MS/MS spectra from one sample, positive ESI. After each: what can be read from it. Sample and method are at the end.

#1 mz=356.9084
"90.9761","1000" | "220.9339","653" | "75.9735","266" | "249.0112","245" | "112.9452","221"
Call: Likely inorganic or metal-containing ion. tR 718 s. Collision energy 35.

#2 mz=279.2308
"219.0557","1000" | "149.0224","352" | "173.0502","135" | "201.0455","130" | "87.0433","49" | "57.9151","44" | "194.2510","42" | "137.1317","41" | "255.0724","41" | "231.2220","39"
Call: Ion formula C18H31O2+; adduct and structure open. A better scan would help confirm this. The spectrum may be mixed. tR 718 s. Collision energy 35.

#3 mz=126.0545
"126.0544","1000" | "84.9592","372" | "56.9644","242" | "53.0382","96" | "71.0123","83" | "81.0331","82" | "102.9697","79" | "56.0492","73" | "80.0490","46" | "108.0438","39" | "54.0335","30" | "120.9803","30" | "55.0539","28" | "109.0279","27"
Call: Ion C6H8NO2+, likely [M+H]+ of C6H7NO2; structure open. tR 719 s. Collision energy 35.

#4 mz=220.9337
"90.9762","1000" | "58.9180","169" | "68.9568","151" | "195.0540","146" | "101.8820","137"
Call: Likely inorganic or metal-containing ion. tR 718 s. Collision energy 35.

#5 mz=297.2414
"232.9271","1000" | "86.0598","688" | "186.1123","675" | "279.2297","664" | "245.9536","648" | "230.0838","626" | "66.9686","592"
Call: Ion formula probably C18H33O3+. Some main peaks are unassigned, so the spectrum may be mixed. tR 716 s. Collision energy 35.

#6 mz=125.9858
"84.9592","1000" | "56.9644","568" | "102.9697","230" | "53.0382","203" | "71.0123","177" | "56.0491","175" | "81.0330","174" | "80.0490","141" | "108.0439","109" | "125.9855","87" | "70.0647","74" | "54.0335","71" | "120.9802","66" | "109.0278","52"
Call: Likely calcium adduct ion: CaC3H4NO2+. The spectrum may be mixed. tR 718 s. Collision energy 35.

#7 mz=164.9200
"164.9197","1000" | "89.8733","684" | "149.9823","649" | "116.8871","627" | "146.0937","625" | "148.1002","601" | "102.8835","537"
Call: Likely inorganic or metal-containing ion. tR 719 s. Collision energy 35.

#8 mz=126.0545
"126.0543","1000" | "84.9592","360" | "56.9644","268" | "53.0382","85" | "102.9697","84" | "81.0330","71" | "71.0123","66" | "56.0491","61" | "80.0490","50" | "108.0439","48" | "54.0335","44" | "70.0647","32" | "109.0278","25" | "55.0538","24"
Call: Ion C6H8NO2+, likely [M+H]+ of C6H7NO2; structure open. tR 716 s. Collision energy 35.

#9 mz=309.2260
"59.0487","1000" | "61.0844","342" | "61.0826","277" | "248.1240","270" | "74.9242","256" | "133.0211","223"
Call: [M+H]+ of C15H32O6; best candidate, uncertain: PPG (5), CC(O)COC(C)COC(C)COC(C)COC(C)CO. Some main peaks are unassigned, so the spectrum may be mixed. tR 717 s. Collision energy 35.

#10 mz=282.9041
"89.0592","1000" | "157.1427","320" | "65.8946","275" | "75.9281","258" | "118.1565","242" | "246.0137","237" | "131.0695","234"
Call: No annotation. The spectrum may be mixed. tR 719 s. Collision energy 35.

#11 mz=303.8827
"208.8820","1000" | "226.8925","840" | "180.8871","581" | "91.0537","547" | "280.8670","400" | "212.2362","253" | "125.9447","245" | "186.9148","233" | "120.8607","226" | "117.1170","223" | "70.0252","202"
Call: Likely inorganic or metal-containing ion. The spectrum may be mixed. tR 716 s. Collision energy 35.

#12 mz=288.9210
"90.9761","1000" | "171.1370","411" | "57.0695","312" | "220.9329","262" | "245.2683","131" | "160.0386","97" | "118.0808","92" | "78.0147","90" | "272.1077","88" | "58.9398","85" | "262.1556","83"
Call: Unknown. tR 719 s. Collision energy 35.

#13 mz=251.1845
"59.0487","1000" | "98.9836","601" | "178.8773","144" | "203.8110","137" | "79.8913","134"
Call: Ion formula probably C12H27O5+. A better scan would help confirm this. Some main peaks are unassigned, so the spectrum may be mixed. tR 716 s. Collision energy 35.

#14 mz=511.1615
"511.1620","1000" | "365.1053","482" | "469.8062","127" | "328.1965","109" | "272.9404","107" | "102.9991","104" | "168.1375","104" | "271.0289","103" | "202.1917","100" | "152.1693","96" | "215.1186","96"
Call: Ion formula probably C18H32NaO15+. Likely class: Organooxygen compounds. tR 717 s. Collision energy 35.

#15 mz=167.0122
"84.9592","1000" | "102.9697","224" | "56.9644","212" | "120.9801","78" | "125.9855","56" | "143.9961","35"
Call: Likely inorganic or metal-containing ion. tR 718 s. Collision energy 35.

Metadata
Organism or sample type: Homo sapiens
MS platform: Obitrap ID-X Tribrid
Time: 2-10 days (fresh, pre-placement)
Method: HILIC, positive ESI, metabolomics
Clinical group: deceased body donor
Material: tibial bone
Decomposition stage: Fresh
Dataset: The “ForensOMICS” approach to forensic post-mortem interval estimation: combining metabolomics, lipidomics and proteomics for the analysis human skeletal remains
